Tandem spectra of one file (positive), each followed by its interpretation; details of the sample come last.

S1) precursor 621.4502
Strong (30-100%): m/z 455.348 [C30H47O3+] / 421.346 [C30H45O+] / 219.174 [C15H23O+] / 203.177 / 621.446 [precursor] / 109.101 [C8H13+]
Medium (10-30%): m/z 175.149 [C13H19+] / 437.342 [C30H45O2+] / 201.162 [C15H21+] / 121.101 / 181.083 / 199.150 [C15H19+] / 187.147 [C14H19+] / 149.094 [C10H13O+] / 189.164 / 107.085 [C8H11+] / 403.332 [C30H43+] / 173.131 [C13H17+] / 161.131 / 159.115 [C12H15+] / 215.176 / 145.099 [C11H13+] / 149.134 / 217.158 [C15H21O+] / 119.085 [C9H11+] / 133.100 [C10H13+] / 439.355 [C30H47O2+] / 217.193 [C16H25+] / 203.141 [C14H19O+] / 147.117 [C11H15+] / 456.350 / 191.179 / 587.450 / 123.117 / 231.173 [C16H23O+] / 95.084 [C7H11+]
Call: Best ion formula, uncertain: C40H61O5+. tR 918 s.

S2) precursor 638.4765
Strong (30-100%): m/z 421.344 [C30H45O+] / 407.366 [C30H47+] / 455.348 [C30H47O3+] / 109.102 [C8H13+] / 441.368 [C30H49O2+] / 403.333 [C30H43+]
Medium (10-30%): m/z 147.114 / 437.342 [C30H45O2+] / 325.288 [C24H37+] / 95.086 [C7H11+] / 121.101 / 189.161 / 203.176 / 187.147 [C14H19+] / 229.191 / 217.193 [C16H25+] / 191.176 / 135.117 / 203.143 [C14H19O+] / 205.196 [C15H25+] / 215.177 [C16H23+] / 149.132 / 159.115 [C12H15+] / 621.458 / 255.208 [C19H27+] / 177.163 [C13H21+] / 179.071 [C10H11O3+] / 163.147 / 149.097 [C10H13O+] / 107.090 / 201.164 [C15H21+] / 119.086 [C9H11+] / 638.473 [precursor] / 227.176 [C17H23+] / 587.448 / 199.093
Call: Likely formula C40H60O5 ([M+NH4]+, ion C40H64NO5+). tR 919 s.

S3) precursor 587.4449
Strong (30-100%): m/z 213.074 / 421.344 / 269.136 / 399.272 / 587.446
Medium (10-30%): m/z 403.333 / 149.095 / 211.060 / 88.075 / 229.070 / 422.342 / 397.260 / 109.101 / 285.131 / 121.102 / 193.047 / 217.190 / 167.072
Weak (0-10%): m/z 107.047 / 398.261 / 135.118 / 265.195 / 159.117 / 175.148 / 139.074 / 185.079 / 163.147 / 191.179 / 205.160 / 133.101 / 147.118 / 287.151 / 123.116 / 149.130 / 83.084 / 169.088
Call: By mass alone: 88.075 C4H10NO+, 83.084 C6H11+. tR 920 s.

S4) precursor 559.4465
Strong (30-100%): m/z 409.382 / 189.161
Medium (10-30%): m/z 149.131 / 441.378 / 205.197 [C15H25+] / 341.300 [C21H41O3+] / 408.360 [C29H46N+] / 219.208 / 543.428 / 163.150 / 121.104 / 109.102 [C8H13+] / 177.162 [C13H21+] / 245.227 [C18H29+] / 407.364 / 483.394 [C31H51N2O2+ (C3H8O2 lost)] / 135.122 / 191.181 / 421.344 [C25H45N2O3+] / 359.262
Weak (0-10%): m/z 161.132 / 79.056 [C6H7+] / 524.423 / 217.190 [C11H25N2O2+] / 219.186 [C14H23N2+] / 123.118 / 103.048 / 346.295 [C19H40NO4+] / 275.251 / 409.431 / 241.193 / 297.227 / 467.375 / 71.909 / 171.065 [C8H11O4+] / 231.210 [C17H27+]
Call: Best ion formula, uncertain: C34H59N2O4+. This ion alone may not settle the call. tR 922 s.

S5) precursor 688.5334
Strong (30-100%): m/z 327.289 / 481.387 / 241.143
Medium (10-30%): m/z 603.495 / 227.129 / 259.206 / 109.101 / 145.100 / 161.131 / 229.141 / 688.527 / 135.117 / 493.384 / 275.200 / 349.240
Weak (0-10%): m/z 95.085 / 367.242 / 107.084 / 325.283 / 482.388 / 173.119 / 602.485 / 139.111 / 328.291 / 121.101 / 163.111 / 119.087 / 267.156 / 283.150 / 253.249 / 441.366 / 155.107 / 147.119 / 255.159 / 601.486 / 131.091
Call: Formula candidates: C38H74NO9+ (92% of fragment height). tR 926 s.

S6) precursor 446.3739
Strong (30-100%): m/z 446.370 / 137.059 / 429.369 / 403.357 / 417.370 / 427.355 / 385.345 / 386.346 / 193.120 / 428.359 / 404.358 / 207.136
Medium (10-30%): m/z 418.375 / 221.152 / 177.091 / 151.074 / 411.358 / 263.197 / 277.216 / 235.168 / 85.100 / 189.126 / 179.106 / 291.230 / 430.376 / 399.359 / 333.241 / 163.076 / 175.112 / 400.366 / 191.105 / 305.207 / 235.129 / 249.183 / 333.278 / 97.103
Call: Best ion formula, uncertain: C29H49O3+. The selected precursor is its M+1 isotope peak. tR 927 s.

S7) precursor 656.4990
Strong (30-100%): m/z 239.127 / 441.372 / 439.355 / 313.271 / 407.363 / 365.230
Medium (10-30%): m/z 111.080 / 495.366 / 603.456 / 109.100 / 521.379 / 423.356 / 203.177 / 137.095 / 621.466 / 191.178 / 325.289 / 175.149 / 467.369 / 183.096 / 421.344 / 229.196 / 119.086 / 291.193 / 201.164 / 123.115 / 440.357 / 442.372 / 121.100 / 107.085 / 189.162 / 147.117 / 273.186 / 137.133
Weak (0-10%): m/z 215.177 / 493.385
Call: Neutral losses: H2O + NH3 to 621.466. By mass alone: 137.133 C10H17+. Formula candidates: C37H71NO6P+ (100% of fragment height). tR 933 s.

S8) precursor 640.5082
Strong (30-100%): m/z 313.270 [C19H37O3+] / 507.402 [C31H55O5+] / 275.200 [C18H27O2+] / 407.364
Medium (10-30%): m/z 587.466 [C37H63O5+ (2 H2O + NH3 lost)] / 349.237 [C21H33O4+] / 441.370 / 508.409 [C34H54NO2+] / 605.475 [C37H65O6+ (H2O + NH3 lost)] / 109.100 [C8H13+] / 203.179 / 149.132 / 183.100 [C10H15O3+] / 135.116 / 423.361 / 191.176 / 269.174 [C15H25O4+] / 121.101 / 283.191 [C16H27O4+] / 205.192 / 229.194 [C17H25+] / 159.114 / 147.115 [C11H15+] / 425.375 / 133.101 [C10H13+] / 95.086 [C7H11+] / 145.102 [C11H13+] / 107.084 [C8H11+] / 588.471 / 161.132
Weak (0-10%): m/z 493.390 [C30H53O5+] / 547.434 [C34H59O5+ (C3H11NO2 lost)] / 175.149 [C13H19+] / 439.354 / 456.352 / 123.115
Call: Best ion formula, uncertain: C37H70NO7+. A better scan would help confirm this. tR 934 s.

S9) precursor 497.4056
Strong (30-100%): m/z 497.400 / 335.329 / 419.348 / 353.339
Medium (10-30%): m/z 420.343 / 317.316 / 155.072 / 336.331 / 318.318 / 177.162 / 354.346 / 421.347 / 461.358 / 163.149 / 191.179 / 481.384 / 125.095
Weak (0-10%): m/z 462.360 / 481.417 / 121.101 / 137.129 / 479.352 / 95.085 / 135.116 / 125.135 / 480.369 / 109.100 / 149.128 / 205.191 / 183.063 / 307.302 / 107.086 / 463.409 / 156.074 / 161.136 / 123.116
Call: Best ion formula, uncertain: C29H54NO5+. The selected precursor is its M+1 isotope peak. tR 936 s.

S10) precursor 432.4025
Strong (30-100%): m/z 397.366 [C25H49O3+ (H2O + NH3 lost)] / 323.328 [C22H43O+] / 415.373 [C25H51O4+ (NH3 lost)]
Medium (10-30%): m/z 398.369 / 335.329 [C23H43O+ (C2H11NO3 lost)] / 109.102 [C8H13+]
Weak (0-10%): m/z 324.334 / 95.085 [C7H11+] / 341.340 [C22H45O2+ (C3H9NO2 lost)] / 111.116 [C8H15+] / 305.318 [C22H41+] / 416.376 / 123.115 / 83.086 [C6H11+] / 97.100 [C7H13+] / 119.085 [C9H11+] / 137.132 [C10H17+] / 125.132 [C9H17+] / 151.148 / 85.101 / 71.085 / 81.070 / 209.228 / 139.146 / 163.149 / 149.133 / 153.165 / 135.116 / 113.132 / 223.241 / 177.165 / 167.176 / 415.205 / 99.116 / 317.318 / 167.070
Call: Likely the lipid MG 22:0 (C25H50O4, [M+NH4]+). tR 940 s.

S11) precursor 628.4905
Strong (30-100%): m/z 423.360 [C30H47O+] / 189.111 [C9H17O4+]
Medium (10-30%): m/z 171.101 [C9H15O3+] / 137.132 [C10H17+] / 424.362 / 405.350 [C30H45+]
Weak (0-10%): m/z 151.145 / 273.218 [C19H29O+] / 95.085 [C7H11+] / 193.193 [C14H25+] / 239.054 / 179.177 [C13H23+] / 187.092 / 255.211 [C19H27+] / 425.372 / 123.116 / 109.102 [C8H13+] / 217.192 [C16H25+] / 191.179 / 125.097 / 121.101 / 149.132 / 257.070 / 205.195 / 409.377 / 271.204 / 161.133 / 285.222 / 407.361 / 187.146 / 172.106 / 177.160 / 190.116 / 201.162 / 81.070 / 406.351
Call: Likely formula C39H62O5 ([M+NH4]+, ion C39H66NO5+). Likely class: Prenol lipids. tR 942 s.

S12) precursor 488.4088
Strong (30-100%): m/z 471.379 [C31H51O3+ (NH3 lost)] / 411.360 [C29H47O+ (C2H7NO2 lost)] / 453.367 [C31H49O2+ (H2O + NH3 lost)] / 471.340 / 439.350 / 470.370
Medium (10-30%): m/z 488.410 [precursor] / 191.177 / 203.178 / 472.378 [C30H50NO3+ (CH4 lost)] / 472.345 / 205.193 [C15H25+] / 189.162
Weak (0-10%): m/z 425.384 / 175.143 / 412.377 [C25H50NO3+ (C6H4 lost)] / 133.100 [C10H13+] / 383.337 / 205.165 / 137.130 / 207.170 / 221.186 / 197.116 [C11H17O3+] / 111.115 [C8H15+] / 221.154 [C14H21O2+] / 97.101 [C7H13+] / 201.162 [C15H21+] / 233.154 [C15H21O2+] / 407.359 / 440.363 / 438.336 / 421.337 / 95.081 / 157.123 [C9H17O2+] / 177.163 [C13H21+] / 403.339 [C30H43+ (CH11NO3 lost)]
Call: Best ion formula, uncertain: C31H54NO3+. tR 944 s.

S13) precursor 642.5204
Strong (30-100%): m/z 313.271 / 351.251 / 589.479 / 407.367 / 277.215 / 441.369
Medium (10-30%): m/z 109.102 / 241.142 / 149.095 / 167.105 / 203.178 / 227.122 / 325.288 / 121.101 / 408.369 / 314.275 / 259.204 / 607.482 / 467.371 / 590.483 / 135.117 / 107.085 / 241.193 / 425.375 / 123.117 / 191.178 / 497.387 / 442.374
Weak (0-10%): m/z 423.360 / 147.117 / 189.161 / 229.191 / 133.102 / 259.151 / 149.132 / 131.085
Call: Neutral losses: H2O + NH3 to 607.482. By mass alone: 109.102 C8H13+. tR 946 s.

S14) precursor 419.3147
Strong (30-100%): m/z 149.023 [C8H5O3+]
Medium (10-30%): m/z 85.101 [C6H13+] / 127.148 [C9H19+]
Weak (0-10%): m/z 71.086 [C5H11+] / 167.034 [C8H7O4+] / 275.161 [C17H23O3+] / 150.026 / 293.174 / 419.314 [precursor] / 128.151
Call: [M+H]+ of C26H42O4; a weak lead is Diisononyl phthalate, CC(C)CCCCCCOC(=O)c1ccccc1C(=O)OCCCCCCC(C)C or something close to it. Likely class: Benzene and substituted derivatives. tR 947 s.
Possible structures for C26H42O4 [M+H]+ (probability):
  Diisononyl phthalate, CC(C)CCCCCCOC(=O)c1ccccc1C(=O)OCCCCCCC(C)C: 0.56
  Bis(3,5,5-trimethylhexyl) phthalate, CC(CCOC(=O)c1ccccc1C(=O)OCCC(C)CC(C)(C)C)CC(C)(C)C: 0.08
  not listed: 0.36

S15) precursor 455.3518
Strong (30-100%): m/z 455.351 [precursor] / 421.342 / 439.354 / 341.320 [C25H41+] / 437.344 [C30H45O2+ (H2O lost)]
Medium (10-30%): m/z 437.387 / 109.101 [C8H13+] / 135.117 / 205.193 [C15H25+] / 95.085 [C7H11+] / 419.378 / 121.100 / 149.131 / 147.117 [C11H15+] / 203.178
Weak (0-10%): m/z 191.177 / 438.397 / 175.148 [C13H19+] / 438.367 / 203.143 [C14H19O+] / 163.146 / 187.147 [C14H19+] / 255.209 [C19H27+] / 123.114 / 161.129 / 107.084 [C8H11+] / 137.132 [C10H17+] / 165.130 / 245.222 / 438.338 / 233.185 / 195.174 [C13H23O+] / 297.255 [C22H33+] / 379.299 [C27H39O+ (C3H8O2 lost)] / 173.130 [C13H17+] / 221.152 [C14H21O2+]
Call: Composition C30H47O3+; not identified further. tR 953 s.

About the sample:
Source given for the study: eudicotyledons
MS platform: Maxis II q-TOF
Preparation in this study: Plant extracts analysed on a Maxis II q-TOF with MS2 acquisition; solvent blanks and pooled QC injections interspersed.
Data set: Various plant parts
Accession: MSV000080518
